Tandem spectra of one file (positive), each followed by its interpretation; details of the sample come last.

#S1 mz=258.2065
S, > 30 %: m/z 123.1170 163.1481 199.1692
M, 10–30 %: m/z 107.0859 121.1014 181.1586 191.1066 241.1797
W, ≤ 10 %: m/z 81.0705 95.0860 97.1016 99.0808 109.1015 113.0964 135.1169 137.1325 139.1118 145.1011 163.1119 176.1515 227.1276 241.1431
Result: Ion C14H28NO3+, likely [M+NH4]+ of C14H24O3; structure open. Confidence 0.79. Retention time: 479 s.
Annotated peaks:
- 81.0705 = C6H9+
- 95.0860 = C7H11+
- 99.0808 = C6H11O+
- 107.0859 = C8H11+
- 109.1015 = C8H13+
- 113.0964 = C7H13O+
- 137.1325 = C10H17+
- 139.1118 = C9H15O+
- 163.1481 = C12H19+
- 181.1586 = C12H21O+
- 199.1692 = C12H23O2+
- 241.1797 = C14H25O3+

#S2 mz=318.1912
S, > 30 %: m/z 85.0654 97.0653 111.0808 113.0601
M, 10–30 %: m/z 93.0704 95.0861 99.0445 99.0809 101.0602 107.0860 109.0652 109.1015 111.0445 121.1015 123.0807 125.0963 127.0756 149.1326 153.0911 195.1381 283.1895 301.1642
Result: Ion formula probably C15H28NO6+. A better scan would help confirm this. Confidence 0.78. Retention time: 437 s.
Annotated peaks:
- 85.0654 = C5H9O+
- 93.0704 = C7H9+
- 95.0861 = C7H11+
- 97.0653 = C6H9O+
- 99.0445 = C5H7O2+
- 99.0809 = C6H11O+
- 101.0602 = C5H9O2+
- 107.0860 = C8H11+
- 109.0652 = C7H9O+
- 109.1015 = C8H13+
- 111.0445 = C6H7O2+
- 111.0808 = C7H11O+
- 113.0601 = C6H9O2+
- 127.0756 = C7H11O2+
- 149.1326 = C11H17+
- 153.0911 = C9H13O2+
- 195.1381 = C12H19O2+

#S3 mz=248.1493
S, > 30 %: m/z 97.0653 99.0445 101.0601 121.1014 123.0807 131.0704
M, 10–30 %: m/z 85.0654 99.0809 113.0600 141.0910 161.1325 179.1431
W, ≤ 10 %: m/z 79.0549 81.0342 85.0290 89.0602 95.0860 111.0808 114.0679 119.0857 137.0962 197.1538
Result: Ion C11H22NO5+, likely [M+NH4]+ of C11H18O5; structure open. Confidence 0.85. Retention time: 411 s.
Annotated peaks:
- 79.0549 = C6H7+
- 81.0342 = C5H5O+
- 85.0290 = C4H5O2+
- 85.0654 = C5H9O+
- 89.0602 = C4H9O2+
- 95.0860 = C7H11+
- 97.0653 = C6H9O+
- 99.0445 = C5H7O2+
- 99.0809 = C6H11O+
- 101.0601 = C5H9O2+
- 111.0808 = C7H11O+
- 113.0600 = C6H9O2+
- 119.0857 = C9H11+
- 131.0704 = C6H11O3+
- 141.0910 = C8H13O2+

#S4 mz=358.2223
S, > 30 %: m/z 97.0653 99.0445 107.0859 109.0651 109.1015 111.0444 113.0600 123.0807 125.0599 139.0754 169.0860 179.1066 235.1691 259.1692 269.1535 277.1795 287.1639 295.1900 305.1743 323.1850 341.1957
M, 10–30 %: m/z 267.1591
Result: Ion C18H32NO6+, likely [M+NH4]+ of C18H28O6; structure open. Confidence 0.97. Retention time: 402 s.
Annotated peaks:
- 97.0653 = C6H9O+
- 99.0445 = C5H7O2+
- 107.0859 = C8H11+
- 109.0651 = C7H9O+
- 109.1015 = C8H13+
- 111.0444 = C6H7O2+
- 113.0600 = C6H9O2+
- 125.0599 = C7H9O2+
- 169.0860 = C9H13O3+
- 179.1066 = C11H15O2+
- 235.1691 = C15H23O2+
- 259.1692 = C17H23O2+
- 267.1591 = C15H23O4+
- 269.1535 = C18H21O2+

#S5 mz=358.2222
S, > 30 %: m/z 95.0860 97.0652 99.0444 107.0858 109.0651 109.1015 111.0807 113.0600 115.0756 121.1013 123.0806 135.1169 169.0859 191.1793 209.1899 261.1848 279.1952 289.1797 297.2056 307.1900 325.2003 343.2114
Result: Ion formula probably C18H32NO6+. Confidence 0.78. Retention time: 446 s.
Annotated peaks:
- 95.0860 = C7H11+
- 97.0652 = C6H9O+
- 99.0444 = C5H7O2+
- 107.0858 = C8H11+
- 109.0651 = C7H9O+
- 109.1015 = C8H13+
- 111.0807 = C7H11O+
- 113.0600 = C6H9O2+
- 115.0756 = C6H11O2+
- 169.0859 = C9H13O3+
- 191.1793 = C14H23+
- 209.1899 = C14H25O+
- 261.1848 = C17H25O2+

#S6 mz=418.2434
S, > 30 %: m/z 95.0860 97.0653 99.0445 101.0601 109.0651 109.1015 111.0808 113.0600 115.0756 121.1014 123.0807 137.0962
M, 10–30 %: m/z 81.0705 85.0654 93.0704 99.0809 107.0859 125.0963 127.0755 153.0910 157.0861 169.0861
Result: Ion formula probably C20H36NO8+. Confidence 0.80. Retention time: 456 s.
Annotated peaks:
- 81.0705 = C6H9+
- 85.0654 = C5H9O+
- 93.0704 = C7H9+
- 95.0860 = C7H11+
- 97.0653 = C6H9O+
- 99.0445 = C5H7O2+
- 99.0809 = C6H11O+
- 101.0601 = C5H9O2+
- 107.0859 = C8H11+
- 109.0651 = C7H9O+
- 109.1015 = C8H13+
- 111.0808 = C7H11O+
- 113.0600 = C6H9O2+
- 115.0756 = C6H11O2+
- 127.0755 = C7H11O2+
- 153.0910 = C9H13O2+
- 157.0861 = C8H13O3+
- 169.0861 = C9H13O3+

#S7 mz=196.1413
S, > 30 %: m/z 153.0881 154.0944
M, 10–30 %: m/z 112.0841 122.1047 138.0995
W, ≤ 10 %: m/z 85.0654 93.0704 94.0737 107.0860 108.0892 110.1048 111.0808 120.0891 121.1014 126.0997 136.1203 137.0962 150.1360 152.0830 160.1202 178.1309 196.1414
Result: Ion formula C12H19O2+; adduct and structure open. The selected precursor is its M+1 isotope peak. Retention time: 404 s.

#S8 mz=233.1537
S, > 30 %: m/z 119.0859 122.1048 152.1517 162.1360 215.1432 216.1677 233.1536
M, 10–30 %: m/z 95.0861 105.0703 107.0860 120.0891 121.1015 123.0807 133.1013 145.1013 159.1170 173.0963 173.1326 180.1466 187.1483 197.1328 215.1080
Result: Ion formula C15H21O2+; adduct and structure open. Confidence 1.00. Retention time: 472 s.
Annotated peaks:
- 95.0861 = C7H11+
- 105.0703 = C8H9+
- 107.0860 = C8H11+
- 119.0859 = C9H11+
- 145.1013 = C11H13+
- 159.1170 = C12H15+
- 173.0963 = C12H13O+
- 173.1326 = C13H17+
- 187.1483 = C14H19+
- 197.1328 = C15H17+
- 215.1432 = C15H19O+
- 233.1536 = C15H21O2+ precursor

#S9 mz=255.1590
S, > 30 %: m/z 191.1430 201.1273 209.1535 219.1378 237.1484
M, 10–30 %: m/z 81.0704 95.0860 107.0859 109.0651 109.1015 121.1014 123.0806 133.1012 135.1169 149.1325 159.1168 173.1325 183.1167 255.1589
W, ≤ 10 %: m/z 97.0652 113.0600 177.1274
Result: Ion C14H23O4+, likely [M+H]+ of C14H22O4; structure open. Confidence 0.85. Retention time: 418 s.
Annotated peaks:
- 81.0704 = C6H9+
- 95.0860 = C7H11+
- 97.0652 = C6H9O+
- 107.0859 = C8H11+
- 109.0651 = C7H9O+
- 109.1015 = C8H13+
- 113.0600 = C6H9O2+
- 149.1325 = C11H17+
- 159.1168 = C12H15+
- 173.1325 = C13H17+
- 177.1274 = C12H17O+
- 183.1167 = C14H15+
- 191.1430 = C13H19O+
- 201.1273 = C14H17O+
- 209.1535 = C13H21O2+
- 219.1378 = C14H19O2+
- 237.1484 = C14H21O3+
- 255.1589 = C14H23O4+ precursor
Candidates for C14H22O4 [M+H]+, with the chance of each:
- CC1CCC2C(C)OC3OC4(C)CCC1C32OO4 11%
- not listed 89%

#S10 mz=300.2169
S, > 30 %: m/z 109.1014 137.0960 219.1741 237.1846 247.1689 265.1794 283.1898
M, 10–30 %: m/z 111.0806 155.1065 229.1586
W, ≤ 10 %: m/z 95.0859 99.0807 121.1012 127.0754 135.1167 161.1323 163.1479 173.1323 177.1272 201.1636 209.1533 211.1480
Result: Ion C16H30NO4+, likely [M+NH4]+ of C16H26O4; structure open. Confidence 0.99. Retention time: 516 s.
Annotated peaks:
- 95.0859 = C7H11+
- 99.0807 = C6H11O+
- 109.1014 = C8H13+
- 111.0806 = C7H11O+
- 127.0754 = C7H11O2+
- 155.1065 = C9H15O2+
- 161.1323 = C12H17+
- 163.1479 = C12H19+
- 173.1323 = C13H17+
- 201.1636 = C15H21+
- 209.1533 = C13H21O2+
- 211.1480 = C16H19+
- 219.1741 = C15H23O+
- 229.1586 = C16H21O+
- 237.1846 = C15H25O2+

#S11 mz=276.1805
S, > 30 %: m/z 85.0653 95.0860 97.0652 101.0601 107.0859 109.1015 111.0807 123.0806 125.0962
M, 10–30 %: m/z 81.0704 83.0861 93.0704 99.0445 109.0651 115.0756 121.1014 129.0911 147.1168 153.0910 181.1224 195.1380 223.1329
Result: Ion C13H26NO5+, likely [M+NH4]+ of C13H22O5; structure open. Confidence 0.88. Retention time: 385 s.
Annotated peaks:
- 81.0704 = C6H9+
- 83.0861 = C6H11+
- 85.0653 = C5H9O+
- 93.0704 = C7H9+
- 95.0860 = C7H11+
- 97.0652 = C6H9O+
- 99.0445 = C5H7O2+
- 101.0601 = C5H9O2+
- 107.0859 = C8H11+
- 109.0651 = C7H9O+
- 109.1015 = C8H13+
- 111.0807 = C7H11O+
- 115.0756 = C6H11O2+
- 129.0911 = C7H13O2+
- 181.1224 = C11H17O2+
- 195.1380 = C12H19O2+
- 223.1329 = C13H19O3+

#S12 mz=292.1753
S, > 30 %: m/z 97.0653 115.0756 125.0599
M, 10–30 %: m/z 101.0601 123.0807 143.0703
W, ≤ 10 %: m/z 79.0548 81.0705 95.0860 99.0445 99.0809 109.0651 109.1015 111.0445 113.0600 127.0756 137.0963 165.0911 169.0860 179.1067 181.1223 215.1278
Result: Ion C13H26NO6+, likely [M+NH4]+ of C13H22O6; structure open. Confidence 0.85. Retention time: 365 s.
Annotated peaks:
- 79.0548 = C6H7+
- 95.0860 = C7H11+
- 97.0653 = C6H9O+
- 99.0445 = C5H7O2+
- 99.0809 = C6H11O+
- 101.0601 = C5H9O2+
- 109.0651 = C7H9O+
- 113.0600 = C6H9O2+
- 115.0756 = C6H11O2+
- 125.0599 = C7H9O2+
- 143.0703 = C7H11O3+
- 165.0911 = C10H13O2+
- 181.1223 = C11H17O2+
- 215.1278 = C11H19O4+

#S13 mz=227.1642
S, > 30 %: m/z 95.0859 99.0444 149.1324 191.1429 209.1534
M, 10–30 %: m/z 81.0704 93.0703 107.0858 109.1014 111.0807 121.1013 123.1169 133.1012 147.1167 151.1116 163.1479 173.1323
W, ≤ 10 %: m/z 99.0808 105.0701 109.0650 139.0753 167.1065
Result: Ion C13H23O3+, likely [M+H]+ of C13H22O3; structure open. Confidence 0.86. Retention time: 452 s.
Annotated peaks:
- 81.0704 = C6H9+
- 93.0703 = C7H9+
- 95.0859 = C7H11+
- 99.0444 = C5H7O2+
- 99.0808 = C6H11O+
- 105.0701 = C8H9+
- 107.0858 = C8H11+
- 109.0650 = C7H9O+
- 109.1014 = C8H13+
- 111.0807 = C7H11O+
- 149.1324 = C11H17+
- 151.1116 = C10H15O+
- 163.1479 = C12H19+
- 167.1065 = C10H15O2+
- 173.1323 = C13H17+
- 191.1429 = C13H19O+
- 209.1534 = C13H21O2+
Candidates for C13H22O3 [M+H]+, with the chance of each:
- tridecane-2,7,12-trione, CC(=O)CCCCC(=O)CCCCC(C)=O 20%
- not listed 80%

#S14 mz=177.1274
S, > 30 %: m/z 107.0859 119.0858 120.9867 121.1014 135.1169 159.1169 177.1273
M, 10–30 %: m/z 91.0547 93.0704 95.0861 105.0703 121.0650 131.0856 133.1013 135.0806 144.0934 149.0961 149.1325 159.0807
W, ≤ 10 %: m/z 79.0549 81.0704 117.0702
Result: Ion formula C12H17O+; adduct and structure open. Confidence 1.00. Retention time: 400 s.
Annotated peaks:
- 79.0549 = C6H7+
- 81.0704 = C6H9+
- 91.0547 = C7H7+
- 93.0704 = C7H9+
- 95.0861 = C7H11+
- 105.0703 = C8H9+
- 107.0859 = C8H11+
- 117.0702 = C9H9+
- 119.0858 = C9H11+
- 121.0650 = C8H9O+
- 131.0856 = C10H11+
- 135.0806 = C9H11O+
- 144.0934 = C11H12+•
- 149.0961 = C10H13O+
- 149.1325 = C11H17+
- 159.1169 = C12H15+
- 177.1273 = C12H17O+ precursor

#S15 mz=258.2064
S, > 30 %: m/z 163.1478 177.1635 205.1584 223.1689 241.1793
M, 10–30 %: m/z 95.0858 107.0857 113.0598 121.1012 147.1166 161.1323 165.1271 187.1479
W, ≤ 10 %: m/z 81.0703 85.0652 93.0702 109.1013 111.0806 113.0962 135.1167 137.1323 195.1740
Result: Ion C14H28NO3+, likely [M+NH4]+ of C14H24O3; structure open. Confidence 0.97. Retention time: 512 s.
Annotated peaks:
- 81.0703 = C6H9+
- 85.0652 = C5H9O+
- 93.0702 = C7H9+
- 95.0858 = C7H11+
- 107.0857 = C8H11+
- 109.1013 = C8H13+
- 111.0806 = C7H11O+
- 113.0598 = C6H9O2+
- 113.0962 = C7H13O+
- 137.1323 = C10H17+
- 161.1323 = C12H17+
- 163.1478 = C12H19+
- 165.1271 = C11H17O+
- 177.1635 = C13H21+
- 187.1479 = C14H19+
- 195.1740 = C13H23O+
- 205.1584 = C14H21O+

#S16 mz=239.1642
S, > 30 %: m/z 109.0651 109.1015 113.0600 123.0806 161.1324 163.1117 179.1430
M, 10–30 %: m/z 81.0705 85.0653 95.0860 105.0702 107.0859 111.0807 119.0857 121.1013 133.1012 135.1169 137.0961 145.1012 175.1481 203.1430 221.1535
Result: Ion C14H23O3+, likely [M+H]+ of C14H22O3; structure open. Confidence 0.83. Retention time: 503 s.
Annotated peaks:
- 81.0705 = C6H9+
- 85.0653 = C5H9O+
- 95.0860 = C7H11+
- 105.0702 = C8H9+
- 107.0859 = C8H11+
- 109.0651 = C7H9O+
- 109.1015 = C8H13+
- 111.0807 = C7H11O+
- 113.0600 = C6H9O2+
- 119.0857 = C9H11+
- 145.1012 = C11H13+
- 161.1324 = C12H17+
- 163.1117 = C11H15O+
- 175.1481 = C13H19+
- 179.1430 = C12H19O+
- 203.1430 = C14H19O+
- 221.1535 = C14H21O2+

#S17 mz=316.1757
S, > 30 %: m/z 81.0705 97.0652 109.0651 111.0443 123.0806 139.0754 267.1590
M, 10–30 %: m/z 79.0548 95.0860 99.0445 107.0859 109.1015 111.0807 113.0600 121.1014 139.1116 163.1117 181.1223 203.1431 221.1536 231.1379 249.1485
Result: Ion C15H26NO6+, likely [M+NH4]+ of C15H22O6; structure open. Confidence 0.85. Retention time: 502 s.
Annotated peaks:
- 79.0548 = C6H7+
- 81.0705 = C6H9+
- 95.0860 = C7H11+
- 97.0652 = C6H9O+
- 99.0445 = C5H7O2+
- 107.0859 = C8H11+
- 109.0651 = C7H9O+
- 109.1015 = C8H13+
- 111.0443 = C6H7O2+
- 111.0807 = C7H11O+
- 113.0600 = C6H9O2+
- 139.1116 = C9H15O+
- 163.1117 = C11H15O+
- 181.1223 = C11H17O2+
- 203.1431 = C14H19O+
- 221.1536 = C14H21O2+

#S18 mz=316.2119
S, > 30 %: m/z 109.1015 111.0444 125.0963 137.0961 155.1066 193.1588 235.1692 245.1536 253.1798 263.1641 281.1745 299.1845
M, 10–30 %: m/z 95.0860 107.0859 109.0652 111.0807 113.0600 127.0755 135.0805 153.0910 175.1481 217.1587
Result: Ion C16H30NO5+, likely [M+NH4]+ of C16H26O5; structure open. Confidence 0.97. Retention time: 431 s.
Annotated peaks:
- 95.0860 = C7H11+
- 107.0859 = C8H11+
- 109.0652 = C7H9O+
- 109.1015 = C8H13+
- 111.0444 = C6H7O2+
- 111.0807 = C7H11O+
- 113.0600 = C6H9O2+
- 127.0755 = C7H11O2+
- 135.0805 = C9H11O+
- 153.0910 = C9H13O2+
- 155.1066 = C9H15O2+
- 175.1481 = C13H19+
- 193.1588 = C13H21O+
- 217.1587 = C15H21O+
- 235.1692 = C15H23O2+
- 245.1536 = C16H21O2+
- 253.1798 = C15H25O3+
- 263.1641 = C16H23O3+

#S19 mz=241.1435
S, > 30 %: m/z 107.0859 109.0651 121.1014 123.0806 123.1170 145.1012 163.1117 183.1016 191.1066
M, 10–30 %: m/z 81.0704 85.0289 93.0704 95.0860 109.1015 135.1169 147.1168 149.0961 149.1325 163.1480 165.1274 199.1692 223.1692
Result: Ion C13H21O4+, likely [M+H]+ of C13H20O4; structure open. Confidence 0.87. Retention time: 476 s.
Annotated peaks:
- 81.0704 = C6H9+
- 85.0289 = C4H5O2+
- 93.0704 = C7H9+
- 95.0860 = C7H11+
- 107.0859 = C8H11+
- 109.0651 = C7H9O+
- 109.1015 = C8H13+
- 145.1012 = C11H13+
- 149.0961 = C10H13O+
- 149.1325 = C11H17+
- 163.1117 = C11H15O+
- 163.1480 = C12H19+
- 165.1274 = C11H17O+
- 183.1016 = C10H15O3+
- 191.1066 = C12H15O2+

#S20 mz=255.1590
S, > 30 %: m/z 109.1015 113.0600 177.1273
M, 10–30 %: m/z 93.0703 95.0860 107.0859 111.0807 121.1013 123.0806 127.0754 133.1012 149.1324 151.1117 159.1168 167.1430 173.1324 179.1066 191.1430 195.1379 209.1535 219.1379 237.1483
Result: Ion C14H23O4+, likely [M+H]+ of C14H22O4; structure open. Confidence 0.85. Retention time: 393 s.
Annotated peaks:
- 93.0703 = C7H9+
- 95.0860 = C7H11+
- 107.0859 = C8H11+
- 109.1015 = C8H13+
- 111.0807 = C7H11O+
- 113.0600 = C6H9O2+
- 127.0754 = C7H11O2+
- 149.1324 = C11H17+
- 151.1117 = C10H15O+
- 159.1168 = C12H15+
- 167.1430 = C11H19O+
- 173.1324 = C13H17+
- 177.1273 = C12H17O+
- 179.1066 = C11H15O2+
- 191.1430 = C13H19O+
- 195.1379 = C12H19O2+
- 209.1535 = C13H21O2+
- 219.1379 = C14H19O2+
- 237.1483 = C14H21O3+
Candidates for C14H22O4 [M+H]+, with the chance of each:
- CC1CCC2C(C)OC3OC4(C)CCC1C32OO4 11%
- not listed 89%

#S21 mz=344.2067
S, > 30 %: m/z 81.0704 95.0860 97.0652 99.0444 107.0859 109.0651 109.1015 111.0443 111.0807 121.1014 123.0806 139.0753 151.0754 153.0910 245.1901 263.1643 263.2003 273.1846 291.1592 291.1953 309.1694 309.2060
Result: Ion C17H30NO6+, likely [M+NH4]+ of C17H26O6; structure open. Confidence 0.85. Retention time: 484 s.
Annotated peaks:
- 81.0704 = C6H9+
- 95.0860 = C7H11+
- 97.0652 = C6H9O+
- 99.0444 = C5H7O2+
- 107.0859 = C8H11+
- 109.0651 = C7H9O+
- 109.1015 = C8H13+
- 111.0443 = C6H7O2+
- 111.0807 = C7H11O+
- 151.0754 = C9H11O2+
- 153.0910 = C9H13O2+
- 263.1643 = C16H23O3+
- 291.1592 = C17H23O4+

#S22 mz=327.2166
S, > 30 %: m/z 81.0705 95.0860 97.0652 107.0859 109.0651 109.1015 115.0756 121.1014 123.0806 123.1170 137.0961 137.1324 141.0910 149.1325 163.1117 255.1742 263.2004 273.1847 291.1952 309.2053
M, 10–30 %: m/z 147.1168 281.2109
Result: Ion C18H31O5+, likely [M+H]+ of C18H30O5; structure open. Confidence 0.85. Retention time: 511 s.
Annotated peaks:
- 81.0705 = C6H9+
- 95.0860 = C7H11+
- 97.0652 = C6H9O+
- 107.0859 = C8H11+
- 109.0651 = C7H9O+
- 109.1015 = C8H13+
- 115.0756 = C6H11O2+
- 137.1324 = C10H17+
- 141.0910 = C8H13O2+
- 149.1325 = C11H17+
- 163.1117 = C11H15O+
- 255.1742 = C18H23O+
- 263.2004 = C17H27O2+
- 273.1847 = C18H25O2+
- 281.2109 = C17H29O3+

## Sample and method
Source given for the study: environmental samples
MS platform: Q Exactive
Material: seawater dissolved organic matter
Extract: solid-phase extraction, PPL cartridge
Setting: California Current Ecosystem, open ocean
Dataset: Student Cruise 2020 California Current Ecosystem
Keywords: DOM, Ocean, CCE
